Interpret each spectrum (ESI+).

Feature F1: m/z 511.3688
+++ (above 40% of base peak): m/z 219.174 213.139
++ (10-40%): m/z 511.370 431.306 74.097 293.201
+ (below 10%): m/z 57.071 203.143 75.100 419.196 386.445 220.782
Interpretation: Ranked ion formulas (unconfirmed): C35H47N2O+ 0.44. Observed at 9.4 min.

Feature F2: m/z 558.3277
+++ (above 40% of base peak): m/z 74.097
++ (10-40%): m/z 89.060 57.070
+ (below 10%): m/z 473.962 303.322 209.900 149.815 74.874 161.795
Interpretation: Ranked ion formulas (unconfirmed): C28H48NO10+ 0.64. Under C28H48NO10+: assigned ions: 89.060 C4H9O2+, 57.070 C4H9+. Observed at 9.5 min.

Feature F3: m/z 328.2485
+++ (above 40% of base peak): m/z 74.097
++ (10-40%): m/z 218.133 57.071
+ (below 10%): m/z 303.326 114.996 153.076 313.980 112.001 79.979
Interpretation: The ion is C18H34NO4+. A better scan would help confirm this. Confidence 0.95. Observed at 7.8 min.
Peak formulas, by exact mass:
- 57.071: C4H9+
- 74.097: C4H12N+

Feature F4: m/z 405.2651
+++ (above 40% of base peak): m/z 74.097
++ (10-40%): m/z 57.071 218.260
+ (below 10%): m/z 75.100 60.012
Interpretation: Ranked ion formulas (unconfirmed): C25H33N4O+ 0.28. By mass alone: 74.097 C4H12N+. Observed at 8.8 min.

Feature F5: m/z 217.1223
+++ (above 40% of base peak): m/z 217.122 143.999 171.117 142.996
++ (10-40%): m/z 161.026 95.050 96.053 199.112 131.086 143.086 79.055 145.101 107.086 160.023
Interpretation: The ion is C14H17O2+. Confidence 1.00. Observed at 7.7 min.
Peak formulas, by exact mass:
- 79.055: C6H7+
- 95.050: C6H7O+
- 107.086: C8H11+
- 131.086: C10H11+
- 143.086: C11H11+
- 145.101: C11H13+
- 171.117: C13H15+
- 199.112: C14H15O+
- 217.122: precursor

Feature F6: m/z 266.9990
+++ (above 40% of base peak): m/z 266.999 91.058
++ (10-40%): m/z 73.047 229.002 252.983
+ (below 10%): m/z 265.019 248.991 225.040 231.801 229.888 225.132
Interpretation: Likely metal adduct ion. Confidence 0.59. Observed at 15.1 min.

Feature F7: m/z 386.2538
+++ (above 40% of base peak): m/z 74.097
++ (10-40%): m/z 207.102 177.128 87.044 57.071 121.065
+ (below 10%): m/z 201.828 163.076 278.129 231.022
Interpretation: By mass alone: 121.065 C8H9O+, 87.044 C4H7O2+. Observed at 8.2 min.

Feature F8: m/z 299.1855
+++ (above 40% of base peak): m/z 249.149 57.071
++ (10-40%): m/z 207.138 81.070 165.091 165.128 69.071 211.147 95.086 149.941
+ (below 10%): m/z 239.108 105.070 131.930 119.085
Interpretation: Best ion formula, uncertain: C16H27O5+. Another ion of the same compound would help confirm this. Confidence 0.78. Observed at 9.0 min.
Peak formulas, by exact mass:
- 57.071: C4H9+
- 69.071: C5H9+
- 81.070: C6H9+
- 95.086: C7H11+
- 105.070: C8H9+
- 119.085: C9H11+
- 165.091: C10H13O2+
- 165.128: C11H17O+
- 207.138: C13H19O2+
- 249.149: C15H21O3+

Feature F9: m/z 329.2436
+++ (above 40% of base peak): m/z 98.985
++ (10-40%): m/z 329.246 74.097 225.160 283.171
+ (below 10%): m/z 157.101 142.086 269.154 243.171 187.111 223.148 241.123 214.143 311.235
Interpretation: The ion is C17H33N2O4+. A better scan would help confirm this. Much of the strong signal is not assigned to this ion. Observed at 9.2 min.

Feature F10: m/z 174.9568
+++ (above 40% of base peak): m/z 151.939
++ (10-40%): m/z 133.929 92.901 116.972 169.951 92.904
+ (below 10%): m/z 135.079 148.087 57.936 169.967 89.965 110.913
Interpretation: Likely inorganic or metal-containing ion. Confidence 0.80. Observed at 14.2 min.

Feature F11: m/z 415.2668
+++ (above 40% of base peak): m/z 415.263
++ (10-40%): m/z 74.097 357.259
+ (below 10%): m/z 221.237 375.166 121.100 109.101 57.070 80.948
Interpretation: By mass alone: 74.097 C4H12N+, 57.070 C4H9+. Observed at 9.9 min.

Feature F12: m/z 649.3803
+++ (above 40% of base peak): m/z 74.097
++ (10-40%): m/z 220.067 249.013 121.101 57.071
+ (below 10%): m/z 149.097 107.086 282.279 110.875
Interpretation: By mass alone: 149.097 C10H13O+, 121.101 C9H13+, 107.086 C8H11+, 74.097 C4H12N+. Observed at 11.2 min.

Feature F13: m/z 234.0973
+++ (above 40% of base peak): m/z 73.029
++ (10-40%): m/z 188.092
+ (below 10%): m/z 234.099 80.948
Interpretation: Likely formula C9H15NO6 ([M+H]+, ion C9H16NO6+). Confidence 0.82. Observed at 13.5 min.
Peak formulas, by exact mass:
- 73.029: C3H5O2+
- 188.092: C8H14NO4+
- 234.099: precursor

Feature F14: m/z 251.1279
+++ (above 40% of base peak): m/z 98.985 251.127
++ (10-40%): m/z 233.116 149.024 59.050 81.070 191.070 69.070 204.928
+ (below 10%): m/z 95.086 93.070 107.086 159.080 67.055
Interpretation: The ion is C14H19O4+. Observed at 9.0 min.

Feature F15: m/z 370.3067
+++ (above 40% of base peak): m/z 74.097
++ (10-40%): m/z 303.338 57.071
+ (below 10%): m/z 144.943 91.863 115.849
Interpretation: Best ion formula, uncertain: C20H40N3O3+. Confidence 0.57. Observed at 9.6 min.
Peak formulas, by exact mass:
- 57.071: C4H9+
- 74.097: C4H12N+

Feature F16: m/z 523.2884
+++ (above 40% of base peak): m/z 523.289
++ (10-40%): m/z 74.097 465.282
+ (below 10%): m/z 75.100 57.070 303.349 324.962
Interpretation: By mass alone: 74.097 C4H12N+, 57.070 C4H9+. Observed at 8.1 min.

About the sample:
Source given for the study: environmental samples
Mass spectrometer: Q Exactive
Setting: shipboard incubation experiment
Material: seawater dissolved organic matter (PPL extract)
Method: LC-MS/MS positive mode, Q Exactive
Project: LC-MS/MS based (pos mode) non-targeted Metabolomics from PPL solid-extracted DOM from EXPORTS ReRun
Tags: dom, EXPORTS, Marine Metabolomics
Accession: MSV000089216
